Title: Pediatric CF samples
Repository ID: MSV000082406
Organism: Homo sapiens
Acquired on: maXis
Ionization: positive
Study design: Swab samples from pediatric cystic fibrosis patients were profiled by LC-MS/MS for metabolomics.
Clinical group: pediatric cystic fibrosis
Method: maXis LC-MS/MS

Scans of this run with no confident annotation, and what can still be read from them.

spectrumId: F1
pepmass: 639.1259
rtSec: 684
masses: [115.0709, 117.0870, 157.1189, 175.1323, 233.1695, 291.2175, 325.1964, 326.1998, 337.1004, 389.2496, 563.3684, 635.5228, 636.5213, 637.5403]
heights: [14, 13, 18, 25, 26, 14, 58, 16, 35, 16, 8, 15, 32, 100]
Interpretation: Not annotated.

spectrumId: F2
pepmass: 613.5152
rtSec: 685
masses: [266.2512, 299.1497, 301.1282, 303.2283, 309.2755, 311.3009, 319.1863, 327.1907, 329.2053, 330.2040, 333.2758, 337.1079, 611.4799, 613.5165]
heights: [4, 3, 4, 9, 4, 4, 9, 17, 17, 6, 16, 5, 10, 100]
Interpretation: Tentative composition C38H70NaO4+. This scan alone may not settle the call.

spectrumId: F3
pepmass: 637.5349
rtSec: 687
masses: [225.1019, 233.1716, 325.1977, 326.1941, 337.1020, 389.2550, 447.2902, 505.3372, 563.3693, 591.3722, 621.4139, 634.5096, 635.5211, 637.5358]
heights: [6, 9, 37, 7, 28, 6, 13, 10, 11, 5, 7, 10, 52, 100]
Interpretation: Tentative composition C39H73O6+. This scan alone may not settle the call.

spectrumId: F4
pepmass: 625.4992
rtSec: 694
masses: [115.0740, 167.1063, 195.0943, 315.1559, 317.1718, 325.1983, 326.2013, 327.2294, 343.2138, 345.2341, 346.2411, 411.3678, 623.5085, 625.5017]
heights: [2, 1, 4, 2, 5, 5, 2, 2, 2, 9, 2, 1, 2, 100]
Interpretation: Tentative composition C35H70NaO7+. Another ion of the same compound would help confirm this.

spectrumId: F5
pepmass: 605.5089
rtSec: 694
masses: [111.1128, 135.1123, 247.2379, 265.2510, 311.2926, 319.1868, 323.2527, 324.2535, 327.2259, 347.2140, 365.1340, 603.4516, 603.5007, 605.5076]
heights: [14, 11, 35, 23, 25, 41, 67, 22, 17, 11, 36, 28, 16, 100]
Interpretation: Low-mass fragments fit 135.1123 C5H15N2O2+.

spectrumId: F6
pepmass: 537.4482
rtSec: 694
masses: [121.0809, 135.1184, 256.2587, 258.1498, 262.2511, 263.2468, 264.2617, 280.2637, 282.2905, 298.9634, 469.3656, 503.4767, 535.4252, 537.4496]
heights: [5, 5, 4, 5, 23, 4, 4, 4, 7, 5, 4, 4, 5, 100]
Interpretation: Tentative composition C31H62NaO5+. Another ion of the same compound would help confirm this.

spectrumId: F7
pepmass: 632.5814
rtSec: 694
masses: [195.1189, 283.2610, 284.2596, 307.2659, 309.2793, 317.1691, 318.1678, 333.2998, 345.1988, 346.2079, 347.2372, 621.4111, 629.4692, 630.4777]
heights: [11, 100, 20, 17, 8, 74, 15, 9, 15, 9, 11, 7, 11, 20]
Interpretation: Ion formula C37H78NO6+; adduct and structure open. This scan alone may not settle the call.

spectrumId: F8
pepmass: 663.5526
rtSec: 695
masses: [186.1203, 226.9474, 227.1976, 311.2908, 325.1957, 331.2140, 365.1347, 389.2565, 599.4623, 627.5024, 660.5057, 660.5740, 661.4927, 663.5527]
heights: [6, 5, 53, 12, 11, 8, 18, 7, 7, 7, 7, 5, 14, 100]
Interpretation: Tentative composition C41H75O6+. This scan alone may not settle the call.

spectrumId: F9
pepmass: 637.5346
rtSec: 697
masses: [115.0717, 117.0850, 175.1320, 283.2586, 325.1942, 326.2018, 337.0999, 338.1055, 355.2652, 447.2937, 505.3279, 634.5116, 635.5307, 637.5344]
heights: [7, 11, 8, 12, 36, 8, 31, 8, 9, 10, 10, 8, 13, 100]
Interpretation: Tentative composition C37H74NaO6+. Another ion of the same compound would help confirm this.

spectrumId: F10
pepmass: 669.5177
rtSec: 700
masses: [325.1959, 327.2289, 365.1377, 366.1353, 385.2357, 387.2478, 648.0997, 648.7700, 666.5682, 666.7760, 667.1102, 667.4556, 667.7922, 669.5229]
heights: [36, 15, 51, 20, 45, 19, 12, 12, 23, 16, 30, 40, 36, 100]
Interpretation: No confident match or formula.

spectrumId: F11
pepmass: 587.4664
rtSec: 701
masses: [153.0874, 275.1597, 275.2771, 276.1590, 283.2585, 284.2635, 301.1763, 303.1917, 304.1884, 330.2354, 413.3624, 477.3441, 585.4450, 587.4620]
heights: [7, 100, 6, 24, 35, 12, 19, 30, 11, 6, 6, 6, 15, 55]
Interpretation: Ion formula C37H63O5+; adduct and structure open. This scan alone may not settle the call. Some main peaks are unassigned, so the spectrum may be mixed.

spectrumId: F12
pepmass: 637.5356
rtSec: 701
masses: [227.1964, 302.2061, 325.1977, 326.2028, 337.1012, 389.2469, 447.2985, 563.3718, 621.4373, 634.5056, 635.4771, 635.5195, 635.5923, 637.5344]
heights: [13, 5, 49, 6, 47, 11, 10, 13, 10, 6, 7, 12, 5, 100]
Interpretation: No annotation.

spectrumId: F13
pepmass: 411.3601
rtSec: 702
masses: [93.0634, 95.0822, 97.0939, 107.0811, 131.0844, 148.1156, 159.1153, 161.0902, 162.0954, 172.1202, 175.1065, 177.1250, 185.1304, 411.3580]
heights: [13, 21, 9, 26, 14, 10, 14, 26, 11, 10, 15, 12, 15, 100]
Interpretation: Low-mass fragments fit 131.0844 C10H11+, 107.0811 C3H11N2O2+.

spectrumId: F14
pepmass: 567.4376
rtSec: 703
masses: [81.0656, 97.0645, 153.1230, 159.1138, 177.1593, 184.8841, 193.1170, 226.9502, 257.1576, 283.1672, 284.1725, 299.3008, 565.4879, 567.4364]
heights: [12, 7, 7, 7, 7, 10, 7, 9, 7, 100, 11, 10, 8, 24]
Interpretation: Tentative composition C37H59O4+. Estimated probability 0.58.
Fragment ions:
- m/z 97.0645 C6H9O+
- m/z 283.1672 C19H23O2+
- m/z 567.4364 C37H59O4+ (precursor)
Candidates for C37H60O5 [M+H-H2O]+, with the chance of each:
- Hericene C, CCCCCCCCCCCCCCCCCC(=O)OCc1cc(OC)c(CC=C(C)CCC=C(C)C)c(O)c1C=O 0.14
- something else 0.86

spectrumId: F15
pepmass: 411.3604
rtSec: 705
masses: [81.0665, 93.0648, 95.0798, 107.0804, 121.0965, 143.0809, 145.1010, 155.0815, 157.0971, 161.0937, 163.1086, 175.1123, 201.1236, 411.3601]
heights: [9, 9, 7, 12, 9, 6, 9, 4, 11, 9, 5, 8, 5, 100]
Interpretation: Tentative composition C29H47O+.

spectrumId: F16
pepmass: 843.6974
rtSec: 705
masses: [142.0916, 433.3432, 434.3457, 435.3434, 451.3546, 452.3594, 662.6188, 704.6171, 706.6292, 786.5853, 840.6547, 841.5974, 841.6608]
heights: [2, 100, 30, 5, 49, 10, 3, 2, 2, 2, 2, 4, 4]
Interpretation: Tentative composition C58H92NaO2+. Estimated probability 0.85.

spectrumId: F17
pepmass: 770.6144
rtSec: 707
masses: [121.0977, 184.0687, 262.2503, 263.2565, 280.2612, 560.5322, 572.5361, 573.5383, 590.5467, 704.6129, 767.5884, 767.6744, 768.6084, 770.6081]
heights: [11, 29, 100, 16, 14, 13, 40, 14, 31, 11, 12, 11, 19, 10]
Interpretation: Tentative composition C44H84NO9+.

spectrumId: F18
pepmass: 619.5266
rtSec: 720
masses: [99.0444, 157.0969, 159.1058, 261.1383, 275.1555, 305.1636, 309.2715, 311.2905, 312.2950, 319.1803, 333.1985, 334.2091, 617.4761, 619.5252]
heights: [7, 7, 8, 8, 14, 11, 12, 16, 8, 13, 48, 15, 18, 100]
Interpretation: Low-mass fragments fit 157.0969 C7H13N2O2+, 99.0444 C5H7O2+.

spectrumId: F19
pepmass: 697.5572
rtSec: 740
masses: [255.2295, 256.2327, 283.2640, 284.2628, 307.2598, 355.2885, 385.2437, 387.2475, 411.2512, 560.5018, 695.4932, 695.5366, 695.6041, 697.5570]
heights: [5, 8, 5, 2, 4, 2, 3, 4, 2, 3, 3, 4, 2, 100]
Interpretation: Not annotated.

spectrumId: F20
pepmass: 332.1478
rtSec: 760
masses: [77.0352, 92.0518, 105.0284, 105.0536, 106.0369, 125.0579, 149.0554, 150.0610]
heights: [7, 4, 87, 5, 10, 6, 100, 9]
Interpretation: Tentative composition C18H22NO5+. This scan alone may not settle the call. Some main peaks are unassigned, so the spectrum may be mixed.

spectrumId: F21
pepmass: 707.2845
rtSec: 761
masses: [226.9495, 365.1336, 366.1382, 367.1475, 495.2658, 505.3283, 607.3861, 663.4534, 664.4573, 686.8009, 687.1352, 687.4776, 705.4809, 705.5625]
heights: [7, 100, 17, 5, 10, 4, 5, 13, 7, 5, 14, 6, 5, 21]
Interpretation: Tentative composition C40H44NaO10+. This scan alone may not settle the call. Estimated probability 0.75.
Fragment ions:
- m/z 365.1336 C20H22NaO5+
- m/z 367.1475 C29H19+

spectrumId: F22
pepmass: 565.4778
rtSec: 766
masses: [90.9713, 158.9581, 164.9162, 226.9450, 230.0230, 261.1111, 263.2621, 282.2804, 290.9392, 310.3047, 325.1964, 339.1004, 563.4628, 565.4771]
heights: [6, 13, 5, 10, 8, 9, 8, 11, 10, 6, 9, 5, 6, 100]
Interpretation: Tentative composition C33H66NaO5+. Another ion of the same compound would help confirm this.

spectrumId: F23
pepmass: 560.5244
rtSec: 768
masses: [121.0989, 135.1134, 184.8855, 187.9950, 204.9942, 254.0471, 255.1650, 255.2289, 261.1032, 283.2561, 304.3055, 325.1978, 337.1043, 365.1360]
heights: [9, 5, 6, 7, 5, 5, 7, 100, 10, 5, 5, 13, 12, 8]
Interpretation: Tentative composition C33H70NO5+. This scan alone may not settle the call. Some main peaks are unassigned, so the spectrum may be mixed.

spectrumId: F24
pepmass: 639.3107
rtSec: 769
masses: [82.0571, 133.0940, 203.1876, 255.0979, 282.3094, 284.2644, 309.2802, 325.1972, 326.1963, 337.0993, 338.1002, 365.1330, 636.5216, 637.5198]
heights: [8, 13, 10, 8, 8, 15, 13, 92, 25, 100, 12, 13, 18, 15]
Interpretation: Formula candidates: C31H47N2O12+ (score 0.09, explains 61%).

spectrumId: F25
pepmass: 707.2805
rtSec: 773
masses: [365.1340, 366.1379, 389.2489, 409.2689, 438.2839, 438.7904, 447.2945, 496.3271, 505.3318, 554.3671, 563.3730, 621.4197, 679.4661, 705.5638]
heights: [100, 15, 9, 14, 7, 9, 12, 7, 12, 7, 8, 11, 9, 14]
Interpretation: Tentative composition C40H44NaO10+. Estimated probability 0.60.
Fragment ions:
- m/z 365.1340 C20H22NaO5+

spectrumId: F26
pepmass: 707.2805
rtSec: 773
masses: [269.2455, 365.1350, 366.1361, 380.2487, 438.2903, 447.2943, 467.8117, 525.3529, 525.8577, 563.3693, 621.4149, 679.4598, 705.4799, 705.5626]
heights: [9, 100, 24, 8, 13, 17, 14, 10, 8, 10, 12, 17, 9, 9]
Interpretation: Tentative composition C40H44NaO10+. Estimated probability 0.62.
Fragment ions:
- m/z 269.2455 C17H33O2+
- m/z 365.1350 C20H22NaO5+

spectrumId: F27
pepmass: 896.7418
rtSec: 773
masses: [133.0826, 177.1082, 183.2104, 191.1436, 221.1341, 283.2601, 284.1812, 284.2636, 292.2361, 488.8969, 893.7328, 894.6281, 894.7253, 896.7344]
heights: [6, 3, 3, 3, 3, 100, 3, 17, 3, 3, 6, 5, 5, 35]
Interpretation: Tentative composition C49H102NO12+. Some main peaks are unassigned, so the spectrum may be mixed.

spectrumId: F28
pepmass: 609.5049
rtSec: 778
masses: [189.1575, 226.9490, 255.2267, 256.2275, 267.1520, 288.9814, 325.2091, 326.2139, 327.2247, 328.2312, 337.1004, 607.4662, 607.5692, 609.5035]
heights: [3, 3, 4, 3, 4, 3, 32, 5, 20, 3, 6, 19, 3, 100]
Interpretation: No confident match or formula.

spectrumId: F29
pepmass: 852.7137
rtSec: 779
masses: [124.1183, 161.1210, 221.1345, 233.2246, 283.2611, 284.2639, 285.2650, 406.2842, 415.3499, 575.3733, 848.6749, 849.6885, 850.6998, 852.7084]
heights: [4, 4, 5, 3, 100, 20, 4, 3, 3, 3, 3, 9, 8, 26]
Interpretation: Tentative composition C47H98NO11+. Estimated probability 0.65.
Fragment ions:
- m/z 283.2611 C18H35O2+
- m/z 852.7084 C47H98NO11+ (precursor)
Candidates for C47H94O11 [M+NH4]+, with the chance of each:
- CCCCCCCCCCCCCCCC(=O)OCCOCCOCCOCCOCCOCCOCCOCCOCCOCCCCCCCCCCCCC 0.49
- something else 0.51
